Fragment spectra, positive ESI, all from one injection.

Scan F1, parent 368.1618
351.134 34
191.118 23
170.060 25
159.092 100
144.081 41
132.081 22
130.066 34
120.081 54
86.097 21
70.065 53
Likely Tryptophyltyrosine, NC(Cc1c[nH]c2ccccc12)C(=O)NC(Cc1ccc(O)cc1)C(=O)O or a close isomer (C20H21N3O4, [M+H]+). RT 2.5 min.
Ranked candidates for C20H21N3O4 [M+H]+: Tryptophyltyrosine, NC(Cc1c[nH]c2ccccc12)C(=O)NC(Cc1ccc(O)cc1)C(=O)O 72%; something else 28%
Assigned peaks: 351.134 = C20H19N2O4+ loss of NH3; 191.118 = C11H15N2O+; 170.060 = C11H8NO+; 159.092 = C10H11N2+; 144.081 = C10H10N+; 132.081 = C9H10N+; 130.066 = C9H8N+; 120.081 = C8H10N+; 86.097 = C5H12N+; 70.065 = C4H8N+

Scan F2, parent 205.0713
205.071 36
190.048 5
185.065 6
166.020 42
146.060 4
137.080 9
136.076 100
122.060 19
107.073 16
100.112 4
By mass alone: 136.076 C8H10NO+, 122.060 C7H8NO+. Often a marker: 136.076 (tyrosine immonium); isomers are possible. Formula: undetermined. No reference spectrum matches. RT 3.0 min.

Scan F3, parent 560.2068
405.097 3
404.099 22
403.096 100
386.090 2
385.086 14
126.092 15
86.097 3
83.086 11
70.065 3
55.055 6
By mass alone: 126.092 C7H12NO+, 83.086 C6H11+, 55.055 C4H7+. Tentative formulas, best first: C21H35N3NaO13+ (score 0.13, explains 96%). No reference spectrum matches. RT 2.8 min.

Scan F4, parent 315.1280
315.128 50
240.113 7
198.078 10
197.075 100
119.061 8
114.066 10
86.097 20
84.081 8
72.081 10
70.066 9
By mass alone: 119.061 C7H7N2+, 114.066 C4H8N3O+, 86.097 C5H12N+, 84.081 C5H10N+, 72.081 C4H10N+, 70.066 C4H8N+. Often a marker: 86.097 (leucine or isoleucine immonium); isomers are possible. Tentative formulas, best first: C16H19N4OS+ (score 0.46, explains 77%). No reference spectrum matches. RT 2.3 min.

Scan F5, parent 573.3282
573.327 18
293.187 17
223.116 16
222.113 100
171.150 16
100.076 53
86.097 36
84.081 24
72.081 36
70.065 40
Likely formula C30H44N4O7 ([M+H]+, ion C30H45N4O7+). Likely class: Phenols. RT 2.5 min.
Ranked candidates for C30H44N4O7 [M+H]+: CC(=O)NCCCN(CCCCNCCCNC(=O)CCc1ccc(O)c(O)c1)C(=O)CCc1ccc(O)c(O)c1 (in silico) 10%; CC(=O)NCCCNCCCCN(CCCNC(=O)CCc1ccc(O)c(O)c1)C(=O)CCc1ccc(O)c(O)c1 (in silico) 8%; CC(=O)NCCCN(CCCCN(CCCN)C(=O)CCc1ccc(O)c(O)c1)C(=O)CCc1ccc(O)c(O)c1 (in silico) 3%; something else 79%
Assigned peaks: 573.327 = C30H45N4O7+ (precursor); 293.187 = C16H25N2O3+; 222.113 = C12H16NO3+; 171.150 = C9H19N2O+; 100.076 = C5H10NO+; 86.097 = C5H12N+; 84.081 = C5H10N+; 72.081 = C4H10N+; 70.065 = C4H8N+

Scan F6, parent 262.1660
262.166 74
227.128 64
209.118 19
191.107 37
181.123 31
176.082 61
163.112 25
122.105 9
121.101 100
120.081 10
Ion formula probably C12H24NO5+. This scan alone may not settle the call. RT 2.6 min.
Assigned peaks: 262.166 = C12H24NO5+ (precursor); 227.128 = C12H19O4+ loss of H2O + NH3; 209.118 = C12H17O3+ loss of 2 H2O + NH3; 191.107 = C12H15O2+ loss of H9NO3; 181.123 = C11H17O2+ loss of CH7NO3; 163.112 = C11H15O+ loss of CH9NO4; 121.101 = C9H13+

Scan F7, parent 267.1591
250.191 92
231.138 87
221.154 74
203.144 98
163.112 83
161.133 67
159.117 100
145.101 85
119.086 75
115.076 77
Losses from the precursor: 2 H2O to 231.138, CH2O2 to 221.154, CH2O2 + H2O to 203.144. By mass alone: 163.112 C11H15O+, 161.133 C12H17+, 159.117 C12H15+, 145.101 C11H13+, 119.086 C9H11+, 115.076 C6H11O2+. Formula: undetermined. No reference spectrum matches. RT 2.8 min.

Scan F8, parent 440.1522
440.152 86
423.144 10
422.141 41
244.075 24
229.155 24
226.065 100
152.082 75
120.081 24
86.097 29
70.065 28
Losses from the precursor: H2O to 422.141. By mass alone: 152.082 C7H10N3O+, 120.081 C8H10N+, 86.097 C5H12N+, 70.065 C4H8N+. Often a marker: 120.081 (phenylalanine immonium), 86.097 (leucine or isoleucine immonium), 70.065 (proline immonium); isomers are possible. Tentative formulas, best first: C16H30N3O7S2+ (score 0.12, explains 90%). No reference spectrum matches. RT 2.8 min.

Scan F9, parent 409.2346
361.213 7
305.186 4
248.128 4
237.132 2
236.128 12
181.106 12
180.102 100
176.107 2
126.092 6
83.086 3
By mass alone: 126.092 C7H12NO+. Tentative formulas, best first: C21H33N2O6+ (score 0.20, explains 82%). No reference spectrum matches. RT 3.3 min.

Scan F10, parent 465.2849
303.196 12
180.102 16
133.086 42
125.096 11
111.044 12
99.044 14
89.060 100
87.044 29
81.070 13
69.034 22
Tentative formulas, best first: C26H41O7+ (score 0.82, explains 88%). If C26H41O7+: main product ions: 303.196 C19H27O3+, 125.096 C8H13O+, 111.044 C6H7O2+, 99.044 C5H7O2+, 87.044 C4H7O2+, 81.070 C6H9+, 69.034 C4H5O+. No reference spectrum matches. RT 3.0 min.

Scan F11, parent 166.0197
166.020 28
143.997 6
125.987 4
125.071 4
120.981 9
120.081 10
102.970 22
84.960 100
Likely inorganic or metal-containing ion. RT 3.0 min.

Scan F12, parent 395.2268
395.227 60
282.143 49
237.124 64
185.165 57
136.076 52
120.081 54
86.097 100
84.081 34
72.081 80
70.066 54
Ion formula probably C17H32N4NaO5+. This ion alone may not settle the call. RT 2.4 min.
Assigned peaks: 395.227 = C17H32N4NaO5+ (precursor); 282.143 = C11H21N3NaO4+; 237.124 = C12H17N2O3+; 185.165 = C10H21N2O+; 136.076 = C8H10NO+; 120.081 = C8H10N+; 86.097 = C5H12N+; 84.081 = C5H10N+; 72.081 = C4H10N+; 70.066 = C4H8N+

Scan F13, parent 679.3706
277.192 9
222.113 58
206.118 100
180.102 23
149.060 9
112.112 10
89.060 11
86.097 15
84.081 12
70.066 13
By mass alone: 112.112 C7H14N+, 89.060 C4H9O2+, 86.097 C5H12N+, 84.081 C5H10N+, 70.066 C4H8N+. Formula: undetermined. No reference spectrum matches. RT 2.9 min.

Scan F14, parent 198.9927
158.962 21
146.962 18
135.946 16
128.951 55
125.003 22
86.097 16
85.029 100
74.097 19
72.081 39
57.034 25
By mass alone: 57.034 C3H5O+. Formula: undetermined. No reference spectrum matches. RT 2.4 min.

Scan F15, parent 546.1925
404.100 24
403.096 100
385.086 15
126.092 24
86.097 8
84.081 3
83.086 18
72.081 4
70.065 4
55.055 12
By mass alone: 126.092 C7H12NO+, 86.097 C5H12N+, 83.086 C6H11+, 55.055 C4H7+. Formula: undetermined. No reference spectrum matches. RT 2.6 min.

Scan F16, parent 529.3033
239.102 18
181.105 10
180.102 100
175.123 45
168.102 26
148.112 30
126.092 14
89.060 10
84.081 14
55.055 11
By mass alone: 168.102 C9H14NO2+, 148.112 C10H14N+, 126.092 C7H12NO+, 89.060 C4H9O2+, 84.081 C5H10N+, 55.055 C4H7+. Formula: undetermined. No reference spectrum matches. RT 3.4 min.

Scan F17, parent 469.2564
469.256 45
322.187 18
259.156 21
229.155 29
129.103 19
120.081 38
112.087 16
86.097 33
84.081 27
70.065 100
Tentatively Arg-Phe-Phe, NC(N)=NCCCC(N)C(=O)NC(Cc1ccccc1)C(=O)NC(Cc1ccccc1)C(=O)O or a related isomer (C24H32N6O4, [M+H]+). RT 2.5 min.
Ranked candidates for C24H32N6O4 [M+H]+: Arg-Phe-Phe, NC(N)=NCCCC(N)C(=O)NC(Cc1ccccc1)C(=O)NC(Cc1ccccc1)C(=O)O 55%; Phe-Arg-Phe, NC(N)=NCCCC(NC(=O)C(N)Cc1ccccc1)C(=O)NC(Cc1ccccc1)C(=O)O 13%; something else 32%
Assigned peaks: 469.256 = C24H33N6O4+ (precursor); 322.187 = C15H24N5O3+; 259.156 = C14H19N4O+; 229.155 = C11H21N2O3+; 129.103 = C6H13N2O+; 120.081 = C8H10N+; 112.087 = C5H10N3+; 86.097 = C5H12N+; 84.081 = C5H10N+; 70.065 = C4H8N+

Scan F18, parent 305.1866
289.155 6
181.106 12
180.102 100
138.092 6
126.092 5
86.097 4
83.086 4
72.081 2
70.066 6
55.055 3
Ion formula probably C17H25N2O3+. This scan alone may not settle the call. RT 2.6 min.
Assigned peaks: 289.155 = C16H21N2O3+ loss of CH4; 180.102 = C10H14NO2+; 138.092 = C8H12NO+; 126.092 = C7H12NO+; 70.066 = C4H8N+

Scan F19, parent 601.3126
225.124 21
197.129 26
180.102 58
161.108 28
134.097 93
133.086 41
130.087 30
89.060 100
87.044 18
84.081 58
By mass alone: 161.108 C10H13N2+, 134.097 C9H12N+, 133.086 C6H13O3+, 130.087 C6H12NO2+, 89.060 C4H9O2+, 87.044 C4H7O2+, 84.081 C5H10N+. Often a marker: 133.086 (polyethylene glycol unit), 89.060 (polyethylene glycol unit), 84.081 (lysine or pipecolate immonium); isomers are possible. Tentative formulas, best first: C32H45N2O9+ (score 0.29, explains 97%). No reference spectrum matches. RT 3.2 min.

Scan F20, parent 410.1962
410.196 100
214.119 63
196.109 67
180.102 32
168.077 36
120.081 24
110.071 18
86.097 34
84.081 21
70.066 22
By mass alone: 168.077 C7H10N3O2+, 120.081 C8H10N+, 110.071 C5H8N3+, 86.097 C5H12N+, 84.081 C5H10N+, 70.066 C4H8N+. Often a marker: 120.081 (phenylalanine immonium), 110.071 (histidine immonium), 86.097 (leucine or isoleucine immonium); isomers are possible. Tentative formulas, best first: C16H32N3O7S+ (score 0.11, explains 94%). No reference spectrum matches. RT 2.7 min.

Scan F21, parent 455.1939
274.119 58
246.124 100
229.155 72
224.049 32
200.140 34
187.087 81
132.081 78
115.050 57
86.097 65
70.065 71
Likely formula C23H26N4O6 ([M+H]+, ion C23H27N4O6+). RT 2.7 min.
Ranked candidates for C23H26N4O6 [M+H]+: NC(CO)C(=O)NC(Cc1c[nH]c2ccccc12)C(=O)NC(Cc1ccc(O)cc1)C(=O)O 26%; something else 74%
Assigned peaks: 274.119 = C14H16N3O3+; 246.124 = C13H16N3O2+; 229.155 = C11H21N2O3+; 200.140 = C9H18N3O2+; 187.087 = C11H11N2O+; 132.081 = C9H10N+; 115.050 = C4H7N2O2+; 86.097 = C5H12N+; 70.065 = C4H8N+

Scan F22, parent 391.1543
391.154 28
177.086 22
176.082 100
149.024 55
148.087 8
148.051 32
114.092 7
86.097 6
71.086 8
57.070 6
By mass alone: 148.087 C8H10N3+, 114.092 C6H12NO+, 86.097 C5H12N+, 71.086 C5H11+, 57.070 C4H9+. Formula: undetermined. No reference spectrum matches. RT 2.6 min.

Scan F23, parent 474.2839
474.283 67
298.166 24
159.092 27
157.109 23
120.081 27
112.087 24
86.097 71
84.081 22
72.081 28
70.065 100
Tentatively CCC(C)C(NC(=O)C(N)CCCN=C(N)N)C(=O)NC(Cc1c[nH]c2ccccc12)C(=O)O or a related isomer (C23H35N7O4, [M+H]+). RT 2.5 min.
Assigned peaks: 474.283 = C23H36N7O4+ (precursor); 298.166 = C16H20N5O+; 159.092 = C10H11N2+; 157.109 = C6H13N4O+; 120.081 = C8H10N+; 112.087 = C5H10N3+; 86.097 = C5H12N+; 84.081 = C5H10N+; 72.081 = C4H10N+; 70.065 = C4H8N+

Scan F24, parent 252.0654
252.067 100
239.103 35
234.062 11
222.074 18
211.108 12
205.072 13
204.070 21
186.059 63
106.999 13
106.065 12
Formula: undetermined. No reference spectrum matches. RT 2.9 min.

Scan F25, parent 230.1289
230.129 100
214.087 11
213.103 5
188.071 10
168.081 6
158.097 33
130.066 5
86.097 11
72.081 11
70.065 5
Likely formula C13H15N3O ([M+H]+, ion C13H16N3O+). RT 2.4 min.
Assigned peaks: 230.129 = C13H16N3O+ (precursor); 213.103 = C13H13N2O+ loss of NH3; 168.081 = C12H10N+ loss of CH6N2O; 158.097 = C11H12N+ loss of C2H4N2O; 130.066 = C9H8N+; 86.097 = C5H12N+; 72.081 = C4H10N+; 70.065 = C4H8N+

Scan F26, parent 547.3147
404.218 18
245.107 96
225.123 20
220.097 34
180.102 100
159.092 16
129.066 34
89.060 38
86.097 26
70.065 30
By mass alone: 159.092 C10H11N2+, 129.066 C5H9N2O2+, 89.060 C4H9O2+, 86.097 C5H12N+, 70.065 C4H8N+. Often a marker: 159.092 (tryptophan immonium), 89.060 (polyethylene glycol unit), 86.097 (leucine or isoleucine immonium); isomers are possible. Formula: undetermined. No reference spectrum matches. RT 3.0 min.

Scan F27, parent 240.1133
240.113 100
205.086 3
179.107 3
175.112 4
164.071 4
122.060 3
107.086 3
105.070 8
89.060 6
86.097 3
By mass alone: 122.060 C7H8NO+, 107.086 C8H11+, 105.070 C8H9+, 86.097 C5H12N+. Often a marker: 86.097 (leucine or isoleucine immonium); isomers are possible. Formula: undetermined. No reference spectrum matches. RT 2.9 min.

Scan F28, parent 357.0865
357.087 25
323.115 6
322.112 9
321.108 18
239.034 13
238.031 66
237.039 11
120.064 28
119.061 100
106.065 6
By mass alone: 119.061 C7H7N2+, 106.065 C7H8N+. Tentative formulas, best first: C13H17N4O6S+ (score 0.41, explains 75%). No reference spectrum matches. RT 3.4 min.

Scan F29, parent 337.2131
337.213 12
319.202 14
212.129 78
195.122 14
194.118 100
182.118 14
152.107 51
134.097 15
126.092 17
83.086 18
Likely formula C18H28N2O4 ([M+H]+, ion C18H29N2O4+). This scan alone may not settle the call. RT 3.4 min.
Assigned peaks: 337.213 = C18H29N2O4+ (precursor); 319.202 = C18H27N2O3+ loss of H2O; 212.129 = C11H18NO3+; 194.118 = C11H16NO2+; 182.118 = C10H16NO2+; 152.107 = C9H14NO+; 134.097 = C9H12N+; 126.092 = C7H12NO+; 83.086 = C6H11+

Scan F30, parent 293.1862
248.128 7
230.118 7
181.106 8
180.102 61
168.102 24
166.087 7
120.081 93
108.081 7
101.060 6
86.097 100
Tentatively COC(=O)C(Cc1ccccc1)NC(=O)C(N)CC(C)C or a related isomer (C16H24N2O3, [M+H]+). RT 3.0 min.
Ranked candidates for C16H24N2O3 [M+H]+: COC(=O)C(Cc1ccccc1)NC(=O)C(N)CC(C)C 24%; CCC(C)C(N)C(=O)NC(Cc1ccccc1)C(=O)OC (in silico) 3%; something else 73%
Assigned peaks: 248.128 = C14H18NO3+ loss of C2H7N; 230.118 = C14H16NO2+ loss of C2H9NO; 180.102 = C10H14NO2+; 168.102 = C9H14NO2+; 166.087 = C9H12NO2+; 120.081 = C8H10N+; 108.081 = C7H10N+; 101.060 = C5H9O2+; 86.097 = C5H12N+

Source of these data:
Organism or sample type: Homo sapiens
Acquired on: Q Exactive
Preparation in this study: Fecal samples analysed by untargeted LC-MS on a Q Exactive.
Material: feces
Clinical group: inflammatory bowel disease
Project: IBD Stool Samples Metabolomics
